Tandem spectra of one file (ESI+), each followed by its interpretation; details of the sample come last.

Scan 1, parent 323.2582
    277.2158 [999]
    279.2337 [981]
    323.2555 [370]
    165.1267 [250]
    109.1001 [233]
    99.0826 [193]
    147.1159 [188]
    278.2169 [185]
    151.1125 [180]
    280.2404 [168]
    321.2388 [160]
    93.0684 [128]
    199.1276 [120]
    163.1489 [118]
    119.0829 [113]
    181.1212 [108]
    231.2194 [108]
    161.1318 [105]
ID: C20H35O3+; most likely C20H34O3 as [M+H]+. No structure assigned. It comes off at 10.1 min.

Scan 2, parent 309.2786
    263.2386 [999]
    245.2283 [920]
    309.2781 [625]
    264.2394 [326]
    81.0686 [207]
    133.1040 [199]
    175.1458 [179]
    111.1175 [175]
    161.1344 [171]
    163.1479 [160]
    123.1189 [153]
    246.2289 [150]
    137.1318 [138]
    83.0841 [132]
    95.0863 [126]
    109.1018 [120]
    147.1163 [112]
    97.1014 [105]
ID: The ion is C20H37O2+. This scan alone may not settle the call. It comes off at 9.9 min.

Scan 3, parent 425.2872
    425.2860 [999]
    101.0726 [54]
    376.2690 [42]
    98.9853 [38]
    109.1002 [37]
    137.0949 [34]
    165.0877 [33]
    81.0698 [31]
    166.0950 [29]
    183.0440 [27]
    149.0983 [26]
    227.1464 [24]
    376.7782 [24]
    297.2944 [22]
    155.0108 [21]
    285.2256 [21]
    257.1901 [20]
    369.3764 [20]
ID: Best ion formula, uncertain: C22H42NaO6+. It comes off at 10.1 min.

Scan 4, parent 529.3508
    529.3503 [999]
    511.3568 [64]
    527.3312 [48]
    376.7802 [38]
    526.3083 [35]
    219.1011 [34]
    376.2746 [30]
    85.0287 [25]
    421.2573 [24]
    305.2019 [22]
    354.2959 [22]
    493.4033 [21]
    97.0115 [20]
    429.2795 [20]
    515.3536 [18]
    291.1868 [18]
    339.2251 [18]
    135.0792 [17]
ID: Best ion formula, uncertain: C30H50NaO6+. This scan alone may not settle the call. It comes off at 10.0 min.

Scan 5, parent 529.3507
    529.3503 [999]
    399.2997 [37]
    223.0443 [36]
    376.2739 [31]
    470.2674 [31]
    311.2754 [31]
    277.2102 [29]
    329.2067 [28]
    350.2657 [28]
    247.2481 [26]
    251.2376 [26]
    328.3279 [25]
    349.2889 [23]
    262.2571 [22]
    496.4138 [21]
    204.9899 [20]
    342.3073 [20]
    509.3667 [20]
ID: Best ion formula, uncertain: C30H50NaO6+. This scan alone may not settle the call. It comes off at 9.9 min.

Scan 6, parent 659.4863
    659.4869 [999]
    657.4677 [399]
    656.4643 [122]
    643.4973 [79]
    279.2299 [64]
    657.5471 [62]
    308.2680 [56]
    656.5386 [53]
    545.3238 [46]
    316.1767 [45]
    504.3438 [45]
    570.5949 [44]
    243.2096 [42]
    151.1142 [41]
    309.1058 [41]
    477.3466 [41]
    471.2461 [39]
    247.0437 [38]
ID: Best ion formula, uncertain: C40H67O7+. It comes off at 10.1 min.

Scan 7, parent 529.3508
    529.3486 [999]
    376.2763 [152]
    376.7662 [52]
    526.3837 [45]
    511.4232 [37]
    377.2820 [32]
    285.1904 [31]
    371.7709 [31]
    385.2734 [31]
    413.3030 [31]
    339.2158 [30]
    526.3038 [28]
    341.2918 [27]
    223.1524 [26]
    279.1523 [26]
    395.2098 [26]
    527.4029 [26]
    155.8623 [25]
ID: Best ion formula, uncertain: C30H50NaO6+. This scan alone may not settle the call. It comes off at 9.9 min.

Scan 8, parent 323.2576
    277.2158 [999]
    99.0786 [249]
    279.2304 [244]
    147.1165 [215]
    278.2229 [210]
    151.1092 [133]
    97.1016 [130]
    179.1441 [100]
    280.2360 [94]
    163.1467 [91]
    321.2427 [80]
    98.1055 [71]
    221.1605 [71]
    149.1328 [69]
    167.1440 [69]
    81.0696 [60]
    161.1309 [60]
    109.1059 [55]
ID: C20H35O3+; most likely C20H34O3 as [M+H]+. No structure assigned. Estimated probability 0.70. It comes off at 10.0 min.
Fragment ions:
  279.2304 C18H31O2+ loss of C2H4O
  278.2229 C18H30O2+•
  277.2158 C18H29O2+ loss of C2H6O
  149.1328 C11H17+ loss of C9H18O3
  147.1165 C11H15+ loss of C9H20O3
  97.1016 C7H13+
  81.0696 C6H9+

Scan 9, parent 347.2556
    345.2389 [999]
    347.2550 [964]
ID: Best ion formula, uncertain: C20H36NaO3+. It comes off at 10.0 min.

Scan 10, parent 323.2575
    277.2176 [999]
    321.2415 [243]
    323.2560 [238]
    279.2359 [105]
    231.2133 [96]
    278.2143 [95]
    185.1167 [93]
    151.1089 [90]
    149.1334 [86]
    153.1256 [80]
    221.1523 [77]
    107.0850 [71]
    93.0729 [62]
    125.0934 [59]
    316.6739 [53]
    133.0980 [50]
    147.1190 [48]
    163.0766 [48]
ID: Best ion formula, uncertain: C20H35O3+. It comes off at 10.0 min.

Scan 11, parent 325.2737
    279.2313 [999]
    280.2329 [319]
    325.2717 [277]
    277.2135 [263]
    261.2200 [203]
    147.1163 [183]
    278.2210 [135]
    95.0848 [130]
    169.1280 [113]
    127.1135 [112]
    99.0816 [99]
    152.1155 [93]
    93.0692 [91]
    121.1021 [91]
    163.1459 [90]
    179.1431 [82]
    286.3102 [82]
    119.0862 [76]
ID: C20H37O3+; most likely C20H36O3 as [M+H]+. No structure assigned. This scan alone may not settle the call. Estimated probability 0.86. It comes off at 10.1 min.
Fragment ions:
  325.2717 C20H37O3+ (precursor)
  279.2313 C18H31O2+ loss of C2H6O
  261.2200 C18H29O+ loss of C2H8O2
  179.1431 C12H19O+ loss of C8H18O2
  147.1163 C11H15+ loss of C9H22O3
  95.0848 C7H11+
  93.0692 C7H9+

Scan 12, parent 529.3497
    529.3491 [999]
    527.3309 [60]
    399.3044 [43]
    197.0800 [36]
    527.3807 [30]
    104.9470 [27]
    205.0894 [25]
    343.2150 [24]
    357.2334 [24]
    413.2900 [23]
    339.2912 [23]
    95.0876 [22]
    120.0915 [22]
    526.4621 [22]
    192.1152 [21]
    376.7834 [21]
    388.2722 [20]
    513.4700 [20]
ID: Best ion formula, uncertain: C30H50NaO6+. This scan alone may not settle the call. It comes off at 10.0 min.

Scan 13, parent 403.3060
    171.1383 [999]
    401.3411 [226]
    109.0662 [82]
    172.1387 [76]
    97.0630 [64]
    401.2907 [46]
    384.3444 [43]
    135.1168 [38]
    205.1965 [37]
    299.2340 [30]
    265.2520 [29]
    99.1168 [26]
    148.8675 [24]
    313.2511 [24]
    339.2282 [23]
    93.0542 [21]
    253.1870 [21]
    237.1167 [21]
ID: [M+H]+ of C22H42O6; best candidate, uncertain: Triethylene glycol bis(2-ethylhexanoate), CCCCC(CC)C(=O)OCCOCCOCCOC(=O)C(CC)CCCC. Estimated probability 0.62. It comes off at 9.9 min.
Structure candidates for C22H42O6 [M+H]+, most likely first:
  Triethylene glycol bis(2-ethylhexanoate), CCCCC(CC)C(=O)OCCOCCOCCOC(=O)C(CC)CCCC (0.62)
  not listed (0.38)
Fragment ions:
  171.1383 C10H19O2+

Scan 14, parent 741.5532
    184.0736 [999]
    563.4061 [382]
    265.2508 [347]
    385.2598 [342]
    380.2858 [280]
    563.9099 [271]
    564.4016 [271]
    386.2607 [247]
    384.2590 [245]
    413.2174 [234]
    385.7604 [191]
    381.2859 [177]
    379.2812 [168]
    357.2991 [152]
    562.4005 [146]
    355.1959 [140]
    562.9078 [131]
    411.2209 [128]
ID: A weak lead: SM 36:4;O3, C41H77N2O7P, [M+H]+. Estimated probability 0.62. It comes off at 9.9 min.
Fragment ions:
  564.4016 C29H59NO7P+ loss of C12H19N
  413.2174 C20H34N2O5P+
  385.2598 C20H38N2O3P+
  381.2859 C18H42N2O4P+
  357.2991 C21H41O4+
  265.2508 C18H33O+
  184.0736 C5H15NO4P+

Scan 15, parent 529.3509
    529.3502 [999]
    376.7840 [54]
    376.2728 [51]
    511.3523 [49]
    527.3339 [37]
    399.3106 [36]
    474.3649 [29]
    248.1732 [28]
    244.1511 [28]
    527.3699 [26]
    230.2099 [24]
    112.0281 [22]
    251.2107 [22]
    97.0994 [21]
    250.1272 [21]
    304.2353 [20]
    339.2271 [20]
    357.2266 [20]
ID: Best ion formula, uncertain: C30H50NaO6+. This scan alone may not settle the call. It comes off at 9.9 min.

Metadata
Species: Mus musculus
Mass spectrometer: maXis
Preparation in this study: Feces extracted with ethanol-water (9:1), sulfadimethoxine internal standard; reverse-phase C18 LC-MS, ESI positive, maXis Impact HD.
Run details: treatment: high-fat diet; extract: ethanol-water (9:1); material: feces; health: HCC; antibiotics: none; time: 11 months; strain: C57Bl/6; method: reverse phase C18, ESI positive, maXis Impact HD
Dataset: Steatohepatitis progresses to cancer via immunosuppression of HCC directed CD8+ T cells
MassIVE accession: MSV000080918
